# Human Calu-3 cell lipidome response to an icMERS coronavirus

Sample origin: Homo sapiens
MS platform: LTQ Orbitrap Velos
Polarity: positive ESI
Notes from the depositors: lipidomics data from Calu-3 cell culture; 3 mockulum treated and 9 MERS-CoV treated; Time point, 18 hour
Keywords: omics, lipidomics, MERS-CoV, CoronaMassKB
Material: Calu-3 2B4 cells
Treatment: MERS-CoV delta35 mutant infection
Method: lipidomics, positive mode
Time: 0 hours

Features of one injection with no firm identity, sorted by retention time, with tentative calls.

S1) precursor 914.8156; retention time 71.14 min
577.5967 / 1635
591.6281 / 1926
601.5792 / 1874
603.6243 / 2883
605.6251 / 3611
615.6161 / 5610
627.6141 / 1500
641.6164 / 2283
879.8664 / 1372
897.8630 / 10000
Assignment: Ion formula probably C58H108NO6+. A better scan would help confirm this.

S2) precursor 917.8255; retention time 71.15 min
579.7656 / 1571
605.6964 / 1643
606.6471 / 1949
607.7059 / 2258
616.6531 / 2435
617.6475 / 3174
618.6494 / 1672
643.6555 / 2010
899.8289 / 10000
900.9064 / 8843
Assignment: Ion formula probably C57H109N2O6+. A better scan would help confirm this.

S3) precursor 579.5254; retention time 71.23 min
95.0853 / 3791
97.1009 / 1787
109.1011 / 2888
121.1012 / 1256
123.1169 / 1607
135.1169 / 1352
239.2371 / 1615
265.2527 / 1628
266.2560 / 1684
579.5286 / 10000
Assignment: Fragments with one fitting formula: 135.1169 C10H15+, 123.1169 C9H15+, 121.1012 C9H13+, 109.1011 C8H13+, 97.1009 C7H13+, 95.0853 C7H11+.

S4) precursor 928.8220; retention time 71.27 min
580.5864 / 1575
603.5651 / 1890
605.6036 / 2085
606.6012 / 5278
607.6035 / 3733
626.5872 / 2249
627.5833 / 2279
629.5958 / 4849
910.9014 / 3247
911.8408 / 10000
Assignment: Ion formula probably C59H108NO6+. What was isolated is the M+2 isotope of that ion.

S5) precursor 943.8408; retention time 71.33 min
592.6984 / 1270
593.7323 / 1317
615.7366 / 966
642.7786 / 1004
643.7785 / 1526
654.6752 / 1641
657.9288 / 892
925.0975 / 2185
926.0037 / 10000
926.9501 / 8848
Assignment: Ion formula probably C59H111N2O6+. Another ion of the same compound would help confirm this. Much of the strong signal is not assigned to this ion.

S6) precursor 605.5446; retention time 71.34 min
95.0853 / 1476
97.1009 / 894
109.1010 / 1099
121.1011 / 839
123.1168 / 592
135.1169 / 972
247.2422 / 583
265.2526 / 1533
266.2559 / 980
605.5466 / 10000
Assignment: Fragments with one fitting formula: 135.1169 C10H15+, 123.1168 C9H15+, 121.1011 C9H13+, 109.1010 C8H13+, 97.1009 C7H13+, 95.0853 C7H11+. Formula candidates: C34H73N2O6+ 0.10.

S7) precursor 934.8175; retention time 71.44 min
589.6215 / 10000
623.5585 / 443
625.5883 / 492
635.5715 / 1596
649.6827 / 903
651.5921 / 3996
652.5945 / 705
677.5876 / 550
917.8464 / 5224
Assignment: Ion formula probably C61H108NO5+. A better scan would help confirm this.

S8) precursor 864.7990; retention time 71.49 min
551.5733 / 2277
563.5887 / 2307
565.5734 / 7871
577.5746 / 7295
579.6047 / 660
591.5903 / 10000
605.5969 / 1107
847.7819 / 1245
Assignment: Ion formula probably C54H106NO6+. A better scan would help confirm this.

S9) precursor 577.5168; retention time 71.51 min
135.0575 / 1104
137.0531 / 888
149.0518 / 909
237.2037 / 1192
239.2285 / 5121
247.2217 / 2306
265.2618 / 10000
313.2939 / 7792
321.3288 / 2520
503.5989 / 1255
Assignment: Composition C37H69O4+; not identified further. A better scan would help confirm this.

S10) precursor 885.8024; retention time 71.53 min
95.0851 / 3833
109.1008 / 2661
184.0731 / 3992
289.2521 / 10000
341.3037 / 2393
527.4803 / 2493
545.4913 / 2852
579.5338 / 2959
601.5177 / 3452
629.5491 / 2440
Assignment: Fragments with one fitting formula: 109.1008 C8H13+, 95.0851 C7H11+.

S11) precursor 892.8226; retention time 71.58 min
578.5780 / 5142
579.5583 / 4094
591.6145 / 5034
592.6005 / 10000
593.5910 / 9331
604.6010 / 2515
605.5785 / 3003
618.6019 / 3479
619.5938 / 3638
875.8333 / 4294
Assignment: Ion formula probably C56H108NO6+. What was isolated is the M+2 isotope of that ion.

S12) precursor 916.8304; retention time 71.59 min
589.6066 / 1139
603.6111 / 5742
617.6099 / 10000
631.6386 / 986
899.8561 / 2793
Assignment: Composition C58H110NO6+; not identified further. A better scan would help confirm this.
Peak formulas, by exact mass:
- m/z 631.6386 C43H83O2+

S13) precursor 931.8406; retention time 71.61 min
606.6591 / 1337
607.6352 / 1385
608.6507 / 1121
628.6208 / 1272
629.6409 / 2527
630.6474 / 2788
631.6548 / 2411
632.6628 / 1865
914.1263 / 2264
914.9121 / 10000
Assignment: Ion formula probably C58H111N2O6+. Another ion of the same compound would help confirm this.

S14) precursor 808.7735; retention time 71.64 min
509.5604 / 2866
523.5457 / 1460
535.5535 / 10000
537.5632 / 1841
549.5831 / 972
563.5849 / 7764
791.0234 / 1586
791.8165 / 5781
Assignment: Ion formula probably C51H102NO5+. A better scan would help confirm this.

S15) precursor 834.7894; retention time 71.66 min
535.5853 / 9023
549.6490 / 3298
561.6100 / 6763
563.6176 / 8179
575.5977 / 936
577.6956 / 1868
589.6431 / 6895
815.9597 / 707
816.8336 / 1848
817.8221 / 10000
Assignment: Ion formula probably C53H104NO5+.

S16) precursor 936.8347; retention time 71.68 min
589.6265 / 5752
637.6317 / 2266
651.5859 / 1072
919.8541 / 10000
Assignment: Ion formula probably C61H110NO5+. A better scan would help confirm this.

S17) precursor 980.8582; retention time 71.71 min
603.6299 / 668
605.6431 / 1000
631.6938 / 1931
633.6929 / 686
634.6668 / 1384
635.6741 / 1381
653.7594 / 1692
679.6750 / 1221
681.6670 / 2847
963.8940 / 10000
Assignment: Composition C63H114NO6+; not identified further. A better scan would help confirm this.

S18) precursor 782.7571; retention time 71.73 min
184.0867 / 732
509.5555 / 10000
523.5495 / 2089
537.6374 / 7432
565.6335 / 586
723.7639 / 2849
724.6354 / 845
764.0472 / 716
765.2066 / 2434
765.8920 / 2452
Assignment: Ion formula probably C49H100NO5+. A better scan would help confirm this.

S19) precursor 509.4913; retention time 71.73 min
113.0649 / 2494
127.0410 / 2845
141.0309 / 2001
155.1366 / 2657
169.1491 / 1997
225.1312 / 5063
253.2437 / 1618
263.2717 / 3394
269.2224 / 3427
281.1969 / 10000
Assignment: Ion formula probably C33H65O3+. A better scan would help confirm this. Much of the strong signal is not assigned to this ion.

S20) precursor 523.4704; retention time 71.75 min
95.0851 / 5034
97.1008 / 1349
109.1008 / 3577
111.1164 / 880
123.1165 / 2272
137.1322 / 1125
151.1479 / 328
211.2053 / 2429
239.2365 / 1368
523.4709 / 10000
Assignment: Ion formula probably C33H63O4+.
Peak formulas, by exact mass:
- m/z 523.4709 precursor
- m/z 239.2365 C16H31O+
- m/z 211.2053 C14H27O+
- m/z 151.1479 C11H19+
- m/z 137.1322 C10H17+
- m/z 123.1165 C9H15+
- m/z 111.1164 C8H15+
- m/z 109.1008 C8H13+
- m/z 97.1008 C7H13+
- m/z 95.0851 C7H11+

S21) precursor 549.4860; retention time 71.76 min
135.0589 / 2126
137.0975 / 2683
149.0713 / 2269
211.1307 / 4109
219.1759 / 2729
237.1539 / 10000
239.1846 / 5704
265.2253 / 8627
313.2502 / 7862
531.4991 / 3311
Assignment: Composition C35H65O4+; not identified further. A better scan would help confirm this.

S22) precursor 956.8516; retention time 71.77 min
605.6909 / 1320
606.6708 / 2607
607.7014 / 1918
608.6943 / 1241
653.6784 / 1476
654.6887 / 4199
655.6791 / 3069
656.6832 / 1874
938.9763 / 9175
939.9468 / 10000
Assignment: Ion formula probably C61H112NO6+. What was isolated is the M+2 isotope of that ion.

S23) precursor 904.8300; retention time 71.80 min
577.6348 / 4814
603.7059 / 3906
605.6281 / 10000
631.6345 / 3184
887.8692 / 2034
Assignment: Ion formula probably C57H110NO6+.

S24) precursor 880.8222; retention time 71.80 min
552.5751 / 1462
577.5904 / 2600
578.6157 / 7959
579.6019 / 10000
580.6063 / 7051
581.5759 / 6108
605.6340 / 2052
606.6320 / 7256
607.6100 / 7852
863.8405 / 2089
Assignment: Ion formula probably C55H108NO6+. What was isolated is the M+2 isotope of that ion.

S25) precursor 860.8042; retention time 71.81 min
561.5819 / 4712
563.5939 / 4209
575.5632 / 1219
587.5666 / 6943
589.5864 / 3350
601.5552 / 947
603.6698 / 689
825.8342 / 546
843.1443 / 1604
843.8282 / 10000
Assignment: Ion formula probably C55H106NO5+. A better scan would help confirm this.

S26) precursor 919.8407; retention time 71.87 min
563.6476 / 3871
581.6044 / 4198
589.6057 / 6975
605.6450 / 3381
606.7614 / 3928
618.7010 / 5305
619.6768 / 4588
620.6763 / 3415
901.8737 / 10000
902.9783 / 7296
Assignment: Ion formula probably C57H111N2O6+. Another ion of the same compound would help confirm this.

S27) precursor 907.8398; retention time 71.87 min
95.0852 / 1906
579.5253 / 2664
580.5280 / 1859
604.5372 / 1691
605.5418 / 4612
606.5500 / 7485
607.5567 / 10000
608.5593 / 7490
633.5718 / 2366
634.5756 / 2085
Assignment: Composition C56H111N2O6+; not identified further. Another ion of the same compound would help confirm this.

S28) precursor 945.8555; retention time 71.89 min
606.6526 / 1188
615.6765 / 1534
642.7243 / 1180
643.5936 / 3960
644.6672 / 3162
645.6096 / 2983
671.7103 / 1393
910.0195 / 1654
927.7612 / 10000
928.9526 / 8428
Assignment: Ion formula probably C59H113N2O6+. Another ion of the same compound would help confirm this.

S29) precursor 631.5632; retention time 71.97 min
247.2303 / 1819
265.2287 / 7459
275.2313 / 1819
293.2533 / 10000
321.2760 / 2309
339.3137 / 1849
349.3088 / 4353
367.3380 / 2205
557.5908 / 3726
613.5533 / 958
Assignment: Ion formula probably C41H75O4+. A better scan would help confirm this.

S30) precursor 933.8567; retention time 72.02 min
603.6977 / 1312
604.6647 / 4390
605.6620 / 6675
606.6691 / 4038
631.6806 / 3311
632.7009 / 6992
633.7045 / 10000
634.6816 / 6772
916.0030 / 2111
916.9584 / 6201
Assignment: Ion formula probably C58H113N2O6+. A better scan would help confirm this.

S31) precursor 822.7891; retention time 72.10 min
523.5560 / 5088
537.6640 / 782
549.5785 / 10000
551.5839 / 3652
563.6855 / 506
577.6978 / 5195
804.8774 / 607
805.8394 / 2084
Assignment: Ion formula probably C52H104NO5+.

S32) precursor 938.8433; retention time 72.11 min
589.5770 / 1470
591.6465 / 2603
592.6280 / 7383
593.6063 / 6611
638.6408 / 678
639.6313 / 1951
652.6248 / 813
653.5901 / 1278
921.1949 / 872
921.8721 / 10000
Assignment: Ion formula probably C61H110NO5+. What was isolated is the M+2 isotope of that ion.

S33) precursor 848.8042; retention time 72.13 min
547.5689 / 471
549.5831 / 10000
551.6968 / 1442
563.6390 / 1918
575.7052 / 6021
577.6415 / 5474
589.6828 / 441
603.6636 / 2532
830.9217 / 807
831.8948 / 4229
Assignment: Ion formula probably C54H106NO5+. A better scan would help confirm this.

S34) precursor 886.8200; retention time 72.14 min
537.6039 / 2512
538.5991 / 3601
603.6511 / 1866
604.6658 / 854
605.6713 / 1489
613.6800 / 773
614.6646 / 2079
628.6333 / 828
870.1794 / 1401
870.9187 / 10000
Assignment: Ion formula probably C57H108NO5+. A better scan would help confirm this. Much of the strong signal is not assigned to this ion.
